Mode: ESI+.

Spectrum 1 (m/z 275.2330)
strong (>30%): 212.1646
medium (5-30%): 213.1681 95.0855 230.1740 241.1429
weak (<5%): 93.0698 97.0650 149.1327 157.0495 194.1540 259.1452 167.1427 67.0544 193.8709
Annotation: C14H31N2O3+; most likely C14H27NO3 as [M+NH4]+. No structure assigned. tR 3.5 min.
Ranked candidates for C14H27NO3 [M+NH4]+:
  12-(dimethylamino)-12-oxododecanoic acid, CN(C)C(=O)CCCCCCCCCCC(=O)O: 0.24
  12-(ethylamino)-12-oxododecanoic acid, CCNC(=O)CCCCCCCCCCC(=O)O: 0.21
  N-Lauroylglycine, CCCCCCCCCCCC(=O)NCC(=O)O: 0.03
  not listed: 0.52

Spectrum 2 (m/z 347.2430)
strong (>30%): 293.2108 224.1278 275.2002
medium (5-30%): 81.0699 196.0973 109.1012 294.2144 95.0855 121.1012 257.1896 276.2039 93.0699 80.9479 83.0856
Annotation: C18H35O6+; most likely C18H34O6 as [M+H]+. No structure assigned. tR 3.8 min.
Ranked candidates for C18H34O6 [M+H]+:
  Phloionic acid, O=C(O)CCCCCCCC(O)C(O)CCCCCCCC(=O)O: 0.30
  not listed: 0.70

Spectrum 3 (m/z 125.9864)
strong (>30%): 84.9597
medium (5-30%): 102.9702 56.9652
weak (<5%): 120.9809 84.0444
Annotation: Likely calcium adduct ion: CaC3H4NO2+. tR 3.7 min.

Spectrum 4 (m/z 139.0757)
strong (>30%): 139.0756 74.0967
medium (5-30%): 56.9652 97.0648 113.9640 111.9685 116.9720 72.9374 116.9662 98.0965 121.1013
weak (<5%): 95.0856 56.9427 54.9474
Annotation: Best ion formula, uncertain: C8H11O2+. This spectrum alone may not be enough to confirm it. tR 3.5 min.

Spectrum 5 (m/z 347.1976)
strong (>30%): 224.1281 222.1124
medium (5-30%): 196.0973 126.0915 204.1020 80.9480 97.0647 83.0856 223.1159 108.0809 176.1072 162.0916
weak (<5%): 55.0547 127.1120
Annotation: By mass alone: 126.0915 C7H12NO+, 108.0809 C7H10N+, 97.0647 C6H9O+, 83.0856 C6H11+. tR 3.5 min.

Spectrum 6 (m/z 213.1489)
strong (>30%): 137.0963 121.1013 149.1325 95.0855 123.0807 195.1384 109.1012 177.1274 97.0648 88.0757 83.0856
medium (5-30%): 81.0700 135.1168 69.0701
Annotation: C12H21O3+; most likely C12H20O3 as [M+H]+. No structure assigned. tR 3.6 min.

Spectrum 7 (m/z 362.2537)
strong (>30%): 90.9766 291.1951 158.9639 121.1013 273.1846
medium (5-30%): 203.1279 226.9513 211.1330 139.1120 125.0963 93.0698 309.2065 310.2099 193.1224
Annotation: C18H36NO6+; most likely C18H32O6 as [M+NH4]+. No structure assigned. A better scan would help confirm this. tR 3.7 min.

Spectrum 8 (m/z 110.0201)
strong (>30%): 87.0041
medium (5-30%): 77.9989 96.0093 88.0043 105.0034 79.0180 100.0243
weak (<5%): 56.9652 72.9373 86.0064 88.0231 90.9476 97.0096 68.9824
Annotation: Likely magnesium adduct ion: MgC2H4N3O+. A better scan would help confirm this. tR 3.5 min.

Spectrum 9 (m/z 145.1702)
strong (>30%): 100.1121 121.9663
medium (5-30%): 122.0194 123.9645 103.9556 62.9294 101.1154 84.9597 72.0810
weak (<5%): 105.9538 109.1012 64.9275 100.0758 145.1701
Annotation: C8H21N2+; most likely C8H20N2 as [M+H]+. No structure assigned. Some main peaks are unassigned, so the spectrum may be mixed. tR 3.5 min.

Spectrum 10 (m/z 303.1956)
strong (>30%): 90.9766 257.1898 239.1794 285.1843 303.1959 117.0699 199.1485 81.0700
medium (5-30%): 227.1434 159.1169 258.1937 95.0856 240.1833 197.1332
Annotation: C19H27O3+; most likely C19H26O3 as [M+H]+. No structure assigned. tR 3.5 min.

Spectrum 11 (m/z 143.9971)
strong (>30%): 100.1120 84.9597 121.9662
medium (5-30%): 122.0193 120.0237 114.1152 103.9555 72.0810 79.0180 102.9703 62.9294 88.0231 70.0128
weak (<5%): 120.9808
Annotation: By mass alone: 79.0180 C5H3O+. tR 3.8 min.

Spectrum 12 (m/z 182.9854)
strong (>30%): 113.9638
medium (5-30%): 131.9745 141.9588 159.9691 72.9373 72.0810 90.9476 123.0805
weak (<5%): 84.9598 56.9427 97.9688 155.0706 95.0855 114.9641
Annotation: Likely inorganic or metal-containing ion. tR 3.6 min.

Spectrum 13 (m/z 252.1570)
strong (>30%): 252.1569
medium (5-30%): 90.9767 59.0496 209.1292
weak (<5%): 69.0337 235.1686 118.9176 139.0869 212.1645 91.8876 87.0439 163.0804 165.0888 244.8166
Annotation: Composition C12H23NNaO3+; not identified further. Another ion of the same compound would help confirm this. tR 3.5 min.

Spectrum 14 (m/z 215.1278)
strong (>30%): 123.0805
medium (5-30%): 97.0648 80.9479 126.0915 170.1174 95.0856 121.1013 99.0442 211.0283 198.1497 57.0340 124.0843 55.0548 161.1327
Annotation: C11H19O4+; most likely C11H18O4 as [M+H]+. No structure assigned. tR 3.5 min.
Ranked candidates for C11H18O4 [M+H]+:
  COC1OC2(C)CC3CCCCC31OO2: 0.13
  not listed: 0.87

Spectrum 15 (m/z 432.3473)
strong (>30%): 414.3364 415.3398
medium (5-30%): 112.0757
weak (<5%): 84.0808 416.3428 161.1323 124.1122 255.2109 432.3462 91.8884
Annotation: [M+H]+ of C27H45NO3; a weak lead is CC1CNC2C(C)C3C(CC4C5CCC6CC(O)CCC6(C)C5CCC43C)OC2(O)C1 or something close to it. tR 3.6 min.
Ranked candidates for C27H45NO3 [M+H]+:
  CC1CNC2C(C)C3C(CC4C5CCC6CC(O)CCC6(C)C5CCC43C)OC2(O)C1: 0.35
  CC1CNC2(CC1O)OC1CC3C4CCC5CC(O)CCC5(C)C4CCC3(C)C1C2C: 0.06
  Peimine, CC1CCC2N(C1)CC1C3CC4C(CC(O)C5CC(O)CCC54C)C3CCC1C2(C)O: 0.03
  not listed: 0.56

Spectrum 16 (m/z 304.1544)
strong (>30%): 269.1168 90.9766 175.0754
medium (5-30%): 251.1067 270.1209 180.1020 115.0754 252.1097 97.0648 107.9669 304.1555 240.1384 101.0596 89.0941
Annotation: [M+NH4]+ of C17H18O4; best candidate, uncertain: Diphenolic acid, CC(CCC(=O)O)(c1ccc(O)cc1)c1ccc(O)cc1. tR 3.7 min.
Ranked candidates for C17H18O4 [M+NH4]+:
  Diphenolic acid, CC(CCC(=O)O)(c1ccc(O)cc1)c1ccc(O)cc1: 0.69
  not listed: 0.31

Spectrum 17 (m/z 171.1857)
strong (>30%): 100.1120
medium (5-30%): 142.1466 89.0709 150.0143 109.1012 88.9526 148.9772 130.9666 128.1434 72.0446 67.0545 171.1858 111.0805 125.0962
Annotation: C10H23N2+; most likely C10H22N2 as [M+H]+. No structure assigned. tR 3.7 min.
Ranked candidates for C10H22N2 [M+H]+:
  N,N,N',N'-tetraethylethene-1,2-diamine, CCN(C=CN(CC)CC)CC: 0.17
  not listed: 0.83

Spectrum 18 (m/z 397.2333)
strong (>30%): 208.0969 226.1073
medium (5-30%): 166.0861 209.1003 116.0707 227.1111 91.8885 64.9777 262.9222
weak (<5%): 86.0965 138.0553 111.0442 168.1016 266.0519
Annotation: Tentative formulas, best first: C20H33N2O6+, score 0.35. By mass alone: 116.0707 C5H10NO2+. tR 3.8 min.

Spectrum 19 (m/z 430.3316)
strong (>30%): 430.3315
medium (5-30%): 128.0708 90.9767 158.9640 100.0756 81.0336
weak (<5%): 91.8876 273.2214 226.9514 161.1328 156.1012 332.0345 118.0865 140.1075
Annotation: Best ion formula, uncertain: C27H44NO3+. tR 3.5 min.

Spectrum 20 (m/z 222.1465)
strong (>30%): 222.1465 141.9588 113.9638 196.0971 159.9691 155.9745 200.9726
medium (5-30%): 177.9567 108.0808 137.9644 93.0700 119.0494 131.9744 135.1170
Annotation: Composition C11H21NNaO2+; not identified further. Another ion of the same compound would help confirm this. Some main peaks are unassigned, so the spectrum may be mixed. tR 3.4 min.

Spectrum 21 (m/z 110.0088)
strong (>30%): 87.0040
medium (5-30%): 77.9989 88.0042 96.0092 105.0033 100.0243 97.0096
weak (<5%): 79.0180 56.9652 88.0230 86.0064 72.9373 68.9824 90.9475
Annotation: Likely magnesium adduct ion: MgC3H4NO2+. tR 3.7 min.

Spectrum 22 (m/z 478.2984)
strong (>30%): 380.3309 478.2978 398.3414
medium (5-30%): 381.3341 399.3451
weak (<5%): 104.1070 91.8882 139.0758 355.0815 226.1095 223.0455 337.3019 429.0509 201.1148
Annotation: Best ion formula, uncertain: C27H44NO4S+. tR 3.7 min.

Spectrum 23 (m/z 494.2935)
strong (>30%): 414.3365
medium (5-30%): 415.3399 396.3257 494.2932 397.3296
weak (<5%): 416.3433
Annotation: C27H44NO5S+; most likely C27H43NO5S as [M+H]+. No structure assigned. tR 3.5 min.

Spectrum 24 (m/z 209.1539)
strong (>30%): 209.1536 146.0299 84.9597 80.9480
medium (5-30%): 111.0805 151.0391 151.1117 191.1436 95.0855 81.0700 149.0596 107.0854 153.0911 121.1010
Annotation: Best ion formula, uncertain: C13H21O2+. tR 3.8 min.
Ranked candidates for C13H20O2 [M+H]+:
  CC(=O)C=CC12OC1(C)CCCC2(C)C: 0.25
  CC1CC=C2C(C)(C)CC(=O)CC2(C)O1: 0.03
  not listed: 0.72

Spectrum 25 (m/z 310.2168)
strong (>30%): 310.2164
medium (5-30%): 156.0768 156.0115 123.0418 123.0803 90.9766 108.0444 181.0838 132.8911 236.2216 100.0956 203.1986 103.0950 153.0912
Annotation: By mass alone: 123.0803 C8H11O+, 108.0444 C6H6NO+. tR 3.5 min.

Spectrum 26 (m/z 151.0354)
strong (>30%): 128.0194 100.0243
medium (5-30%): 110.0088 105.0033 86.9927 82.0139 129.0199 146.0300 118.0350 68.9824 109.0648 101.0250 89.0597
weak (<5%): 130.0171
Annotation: Likely magnesium adduct ion: MgC5H7N2O2+. tR 3.7 min.

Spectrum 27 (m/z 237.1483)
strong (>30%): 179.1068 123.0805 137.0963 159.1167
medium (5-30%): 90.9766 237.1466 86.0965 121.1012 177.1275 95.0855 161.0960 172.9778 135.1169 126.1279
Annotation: Neutral losses: C2H4O2 to 177.1275. By mass alone: 159.1167 C12H15+, 137.0963 C9H13O+, 123.0805 C8H11O+, 121.1012 C9H13+, 86.0965 C5H12N+. tR 3.7 min.

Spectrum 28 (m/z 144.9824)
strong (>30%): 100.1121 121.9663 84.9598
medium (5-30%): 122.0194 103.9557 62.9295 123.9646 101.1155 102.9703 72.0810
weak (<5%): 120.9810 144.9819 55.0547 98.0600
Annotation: Likely inorganic or metal-containing ion. tR 3.5 min.

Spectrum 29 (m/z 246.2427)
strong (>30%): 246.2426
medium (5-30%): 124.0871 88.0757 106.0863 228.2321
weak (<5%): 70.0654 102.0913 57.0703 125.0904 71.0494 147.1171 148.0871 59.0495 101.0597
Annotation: Composition C14H32NO2+; not identified further. tR 3.7 min.

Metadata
Sample origin: Homo sapiens
Instrument: Q Exactive
Preparation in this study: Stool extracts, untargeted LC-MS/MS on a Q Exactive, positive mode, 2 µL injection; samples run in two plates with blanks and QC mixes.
Material: stool
Clinical group: schizophrenia
Method: positive mode, Q Exactive
Title: Schizophrenia and aging study
Repository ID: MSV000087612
